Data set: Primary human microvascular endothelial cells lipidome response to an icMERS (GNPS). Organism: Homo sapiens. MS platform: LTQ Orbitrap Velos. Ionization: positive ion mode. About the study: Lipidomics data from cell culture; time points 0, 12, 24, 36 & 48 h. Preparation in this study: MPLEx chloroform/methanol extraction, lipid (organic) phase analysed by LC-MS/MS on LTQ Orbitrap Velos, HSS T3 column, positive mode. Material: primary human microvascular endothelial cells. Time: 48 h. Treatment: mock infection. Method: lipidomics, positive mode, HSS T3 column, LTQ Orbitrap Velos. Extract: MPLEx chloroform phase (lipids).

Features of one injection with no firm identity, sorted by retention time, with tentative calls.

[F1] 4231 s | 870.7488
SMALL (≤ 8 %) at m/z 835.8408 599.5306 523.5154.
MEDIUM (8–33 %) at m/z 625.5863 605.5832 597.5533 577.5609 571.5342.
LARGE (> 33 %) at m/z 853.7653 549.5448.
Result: Ion formula probably C55H100NO6+. This scan alone may not settle the call. Much of the strong signal is not assigned to this ion.

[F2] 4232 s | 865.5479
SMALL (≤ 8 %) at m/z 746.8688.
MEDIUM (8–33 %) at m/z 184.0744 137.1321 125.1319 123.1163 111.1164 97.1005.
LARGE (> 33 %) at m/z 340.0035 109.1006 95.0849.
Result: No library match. No formula scored well. By mass alone: 137.1321 C10H17+, 125.1319 C9H17+, 123.1163 C9H15+, 111.1164 C8H15+, 109.1006 C8H13+, 97.1005 C7H13+, 95.0849 C7H11+.

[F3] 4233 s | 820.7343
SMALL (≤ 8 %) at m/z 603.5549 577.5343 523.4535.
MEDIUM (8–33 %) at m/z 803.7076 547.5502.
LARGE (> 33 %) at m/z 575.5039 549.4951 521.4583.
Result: The ion is C51H98NO6+.

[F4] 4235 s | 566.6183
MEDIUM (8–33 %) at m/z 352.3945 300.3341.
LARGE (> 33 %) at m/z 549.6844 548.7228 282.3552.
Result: The ion is C38H80NO+. This scan alone may not settle the call.

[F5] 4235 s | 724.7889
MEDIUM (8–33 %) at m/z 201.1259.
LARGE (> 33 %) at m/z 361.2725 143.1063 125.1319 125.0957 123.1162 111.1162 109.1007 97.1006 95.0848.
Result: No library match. No formula scored well. By mass alone: 143.1063 C8H15O2+, 125.1319 C9H17+, 125.0957 C8H13O+, 123.1162 C9H15+, 111.1162 C8H15+, 109.1007 C8H13+, 97.1006 C7H13+, 95.0848 C7H11+.

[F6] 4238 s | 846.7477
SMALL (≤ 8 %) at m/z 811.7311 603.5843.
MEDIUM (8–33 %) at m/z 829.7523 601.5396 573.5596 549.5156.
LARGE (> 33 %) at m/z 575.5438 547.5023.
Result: The ion is C53H100NO6+. This scan alone may not settle the call.

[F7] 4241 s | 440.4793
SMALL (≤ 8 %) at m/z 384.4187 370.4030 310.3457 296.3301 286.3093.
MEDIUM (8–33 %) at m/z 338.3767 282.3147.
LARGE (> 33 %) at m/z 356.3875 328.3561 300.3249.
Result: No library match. Tentative formulas, best first: C29H62NO+ (score 0.80, explains 100%). Top candidate: [M+H]+ of C29H61NO. Under C29H62NO+: peaks explained: 384.4187 C25H54NO+, 370.4030 C24H52NO+, 356.3875 C23H50NO+, 338.3767 C23H48N+, 328.3561 C21H46NO+, 300.3249 C19H42NO+, 286.3093 C18H40NO+, 282.3147 C19H40N+.

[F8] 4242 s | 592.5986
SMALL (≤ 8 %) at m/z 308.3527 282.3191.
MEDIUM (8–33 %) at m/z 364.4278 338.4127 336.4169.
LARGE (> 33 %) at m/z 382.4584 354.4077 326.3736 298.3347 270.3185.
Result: Ion formula probably C39H78NO2+. This scan alone may not settle the call.

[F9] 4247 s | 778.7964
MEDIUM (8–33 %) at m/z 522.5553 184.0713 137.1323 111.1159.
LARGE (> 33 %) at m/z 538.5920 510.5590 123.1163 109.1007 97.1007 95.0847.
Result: Ion formula probably C51H104NO3+. This scan alone may not settle the call.
Fragment ions: 95.0847: C7H11+; 97.1007: C7H13+; 109.1007: C8H13+; 111.1159: C8H15+; 123.1163: C9H15+; 137.1323: C10H17+; 510.5590: C34H72NO+; 538.5920: C36H76NO+

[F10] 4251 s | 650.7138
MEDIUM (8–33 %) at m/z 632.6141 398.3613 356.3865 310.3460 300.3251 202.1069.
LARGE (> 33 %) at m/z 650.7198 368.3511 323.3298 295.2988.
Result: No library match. No formula scored well.

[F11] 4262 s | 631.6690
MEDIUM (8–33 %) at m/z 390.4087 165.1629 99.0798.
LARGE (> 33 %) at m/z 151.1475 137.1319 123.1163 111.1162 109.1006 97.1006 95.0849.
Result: Ion formula probably C44H87O+.
Fragment ions: 95.0849: C7H11+; 97.1006: C7H13+; 99.0798: C6H11O+; 109.1006: C8H13+; 111.1162: C8H15+; 123.1163: C9H15+; 137.1319: C10H17+; 151.1475: C11H19+; 165.1629: C12H21+

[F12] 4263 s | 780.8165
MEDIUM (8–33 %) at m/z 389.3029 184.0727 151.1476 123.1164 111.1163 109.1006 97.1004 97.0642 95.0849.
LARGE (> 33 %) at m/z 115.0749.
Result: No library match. No formula scored well. By mass alone: 151.1476 C11H19+, 123.1164 C9H15+, 115.0749 C6H11O2+, 111.1163 C8H15+, 109.1006 C8H13+, 97.1004 C7H13+, 95.0849 C7H11+.

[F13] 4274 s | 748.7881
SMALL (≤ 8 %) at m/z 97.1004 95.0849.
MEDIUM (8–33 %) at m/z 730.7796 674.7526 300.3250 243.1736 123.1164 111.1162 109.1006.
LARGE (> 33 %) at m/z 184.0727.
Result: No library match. No formula scored well. Precursor loses H2O to 730.7796. By mass alone: 123.1164 C9H15+, 111.1162 C8H15+, 109.1006 C8H13+, 97.1004 C7H13+, 95.0849 C7H11+.

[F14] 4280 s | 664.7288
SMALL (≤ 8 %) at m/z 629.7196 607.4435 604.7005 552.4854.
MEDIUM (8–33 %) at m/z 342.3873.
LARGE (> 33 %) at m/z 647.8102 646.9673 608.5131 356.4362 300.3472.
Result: Reads as inorganic or metal-containing ion. This scan alone may not settle the call.

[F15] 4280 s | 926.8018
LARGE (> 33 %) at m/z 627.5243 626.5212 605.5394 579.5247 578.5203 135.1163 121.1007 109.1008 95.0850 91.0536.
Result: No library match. No formula scored well. By mass alone: 135.1163 C10H15+, 121.1007 C9H13+, 109.1008 C8H13+, 95.0850 C7H11+, 91.0536 C7H7+. Often a marker: 91.0536 (benzyl or tropylium); isomers are possible.

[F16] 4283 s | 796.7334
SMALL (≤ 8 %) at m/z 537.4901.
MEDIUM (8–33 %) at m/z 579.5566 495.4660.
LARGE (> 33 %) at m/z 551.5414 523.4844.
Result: The ion is C49H98NO6+. This scan alone may not settle the call.

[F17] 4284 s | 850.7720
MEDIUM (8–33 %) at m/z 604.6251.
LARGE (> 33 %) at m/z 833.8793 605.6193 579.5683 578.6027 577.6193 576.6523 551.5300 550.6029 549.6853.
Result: Ion formula probably C53H102NO6+. What was isolated is the M+2 isotope of that ion.

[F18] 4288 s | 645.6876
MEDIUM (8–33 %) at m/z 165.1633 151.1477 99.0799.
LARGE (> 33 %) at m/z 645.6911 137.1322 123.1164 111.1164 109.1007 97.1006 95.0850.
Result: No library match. Tentative formulas, best first: C45H89O+ (score 0.76, explains 100%). Top candidate: [M+H]+ of C45H88O. Under C45H89O+: peaks explained: 165.1633 C12H21+, 151.1477 C11H19+, 137.1322 C10H17+, 123.1164 C9H15+, 111.1164 C8H15+, 109.1007 C8H13+, 99.0799 C6H11O+, 97.1006 C7H13+, 95.0850 C7H11+.

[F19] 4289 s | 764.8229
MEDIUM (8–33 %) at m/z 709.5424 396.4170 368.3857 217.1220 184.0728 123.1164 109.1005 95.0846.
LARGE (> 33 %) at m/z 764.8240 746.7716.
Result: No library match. No formula scored well. By mass alone: 123.1164 C9H15+, 109.1005 C8H13+, 95.0846 C7H11+.

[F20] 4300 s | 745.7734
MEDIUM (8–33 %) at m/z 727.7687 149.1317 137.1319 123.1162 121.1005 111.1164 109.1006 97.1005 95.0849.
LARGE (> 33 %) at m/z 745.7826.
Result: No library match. No formula scored well. By mass alone: 149.1317 C11H17+, 137.1319 C10H17+, 123.1162 C9H15+, 121.1005 C9H13+, 111.1164 C8H15+, 109.1006 C8H13+, 97.1005 C7H13+, 95.0849 C7H11+.

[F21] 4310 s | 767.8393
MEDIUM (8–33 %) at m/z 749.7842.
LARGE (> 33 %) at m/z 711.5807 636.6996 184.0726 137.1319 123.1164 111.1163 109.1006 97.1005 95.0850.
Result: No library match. No formula scored well. By mass alone: 137.1319 C10H17+, 123.1164 C9H15+, 111.1163 C8H15+, 109.1006 C8H13+, 97.1005 C7H13+, 95.0850 C7H11+.

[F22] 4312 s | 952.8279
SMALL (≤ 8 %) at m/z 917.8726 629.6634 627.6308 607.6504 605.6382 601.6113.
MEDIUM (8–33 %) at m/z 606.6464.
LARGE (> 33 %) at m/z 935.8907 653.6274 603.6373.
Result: Ion formula probably C61H110NO6+. This scan alone may not settle the call. Much of the strong signal is not assigned to this ion.

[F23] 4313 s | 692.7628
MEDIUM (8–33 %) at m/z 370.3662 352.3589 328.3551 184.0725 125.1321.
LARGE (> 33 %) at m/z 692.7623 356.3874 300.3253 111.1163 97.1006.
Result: Reads as inorganic or metal-containing ion. This scan alone may not settle the call.

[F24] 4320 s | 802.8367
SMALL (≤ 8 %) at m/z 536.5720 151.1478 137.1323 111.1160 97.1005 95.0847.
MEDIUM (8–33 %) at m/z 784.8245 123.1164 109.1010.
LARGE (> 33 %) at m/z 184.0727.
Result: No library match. No formula scored well. By mass alone: 123.1164 C9H15+, 111.1160 C8H15+, 109.1010 C8H13+, 95.0847 C7H11+.

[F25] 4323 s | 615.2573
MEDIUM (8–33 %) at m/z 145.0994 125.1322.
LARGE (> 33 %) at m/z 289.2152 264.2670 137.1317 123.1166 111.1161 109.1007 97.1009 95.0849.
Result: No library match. No formula scored well. By mass alone: 137.1317 C10H17+, 125.1322 C9H17+, 123.1166 C9H15+, 111.1161 C8H15+, 109.1007 C8H13+, 97.1009 C7H13+, 95.0849 C7H11+.

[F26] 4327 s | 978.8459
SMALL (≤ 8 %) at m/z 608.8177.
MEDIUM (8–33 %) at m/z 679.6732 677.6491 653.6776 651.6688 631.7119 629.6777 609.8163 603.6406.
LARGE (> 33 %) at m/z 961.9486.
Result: Ion formula probably C63H112NO6+. Much of the strong signal is not assigned to this ion.

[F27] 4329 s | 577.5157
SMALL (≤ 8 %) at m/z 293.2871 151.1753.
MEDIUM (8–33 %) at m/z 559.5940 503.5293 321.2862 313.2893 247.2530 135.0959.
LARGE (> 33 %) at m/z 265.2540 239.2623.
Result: Ion formula probably C37H69O4+.

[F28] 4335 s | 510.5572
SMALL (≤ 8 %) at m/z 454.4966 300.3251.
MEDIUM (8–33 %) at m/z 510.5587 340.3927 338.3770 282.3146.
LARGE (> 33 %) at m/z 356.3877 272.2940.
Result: Likely formula C34H72NO ([M]+, ion C34H72NO+).
Chance of each structure for C34H72NO [M]+: CCCCCCCCCCCCCCCCC[N+](CCO)(CCCC)CCCCCCCCCCC (in silico): 0.14; something else: 0.86
Fragment ions: 272.2940: C17H38NO+; 282.3146: C19H40N+; 300.3251: C19H42NO+; 338.3770: C23H48N+ loss of C11H24O; 340.3927: C23H50N+ loss of C11H22O; 356.3877: C23H50NO+ loss of C11H22; 510.5587: C34H72NO+ precursor

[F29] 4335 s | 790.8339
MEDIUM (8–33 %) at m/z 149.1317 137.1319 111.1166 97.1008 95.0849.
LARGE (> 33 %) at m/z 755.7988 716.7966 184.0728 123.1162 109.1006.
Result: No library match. No formula scored well. Precursor loses H2O + NH3 to 755.7988. By mass alone: 149.1317 C11H17+, 137.1319 C10H17+, 123.1162 C9H15+, 111.1166 C8H15+, 109.1006 C8H13+, 97.1008 C7H13+, 95.0849 C7H11+.

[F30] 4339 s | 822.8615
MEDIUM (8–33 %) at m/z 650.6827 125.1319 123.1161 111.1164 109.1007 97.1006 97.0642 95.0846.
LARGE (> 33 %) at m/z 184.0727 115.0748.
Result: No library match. No formula scored well. By mass alone: 125.1319 C9H17+, 123.1161 C9H15+, 115.0748 C6H11O2+, 111.1164 C8H15+, 109.1007 C8H13+, 97.1006 C7H13+, 95.0846 C7H11+.

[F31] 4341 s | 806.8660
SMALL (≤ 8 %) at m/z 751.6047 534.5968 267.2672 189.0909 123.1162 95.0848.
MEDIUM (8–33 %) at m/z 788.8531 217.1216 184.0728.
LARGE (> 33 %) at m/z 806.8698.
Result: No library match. No formula scored well. By mass alone: 123.1162 C9H15+, 95.0848 C7H11+.

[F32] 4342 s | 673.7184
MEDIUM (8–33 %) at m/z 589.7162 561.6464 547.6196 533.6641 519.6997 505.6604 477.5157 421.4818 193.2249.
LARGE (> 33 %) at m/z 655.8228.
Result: Reads as inorganic or metal-containing ion.

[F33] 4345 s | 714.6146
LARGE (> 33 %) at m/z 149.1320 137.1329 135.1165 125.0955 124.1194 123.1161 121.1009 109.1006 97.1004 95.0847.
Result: Ion formula probably C49H80NO2+.
Fragment ions: 95.0847: C7H11+; 97.1004: C7H13+; 109.1006: C8H13+; 121.1009: C9H13+; 123.1161: C9H15+; 125.0955: C8H13O+; 135.1165: C10H15+; 137.1329: C10H17+; 149.1320: C11H17+

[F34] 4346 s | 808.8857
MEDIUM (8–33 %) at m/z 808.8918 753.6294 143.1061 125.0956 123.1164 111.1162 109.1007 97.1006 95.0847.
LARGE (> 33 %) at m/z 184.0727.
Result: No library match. No formula scored well. By mass alone: 143.1061 C8H15O2+, 125.0956 C8H13O+, 123.1164 C9H15+, 111.1162 C8H15+, 109.1007 C8H13+, 97.1006 C7H13+, 95.0847 C7H11+.
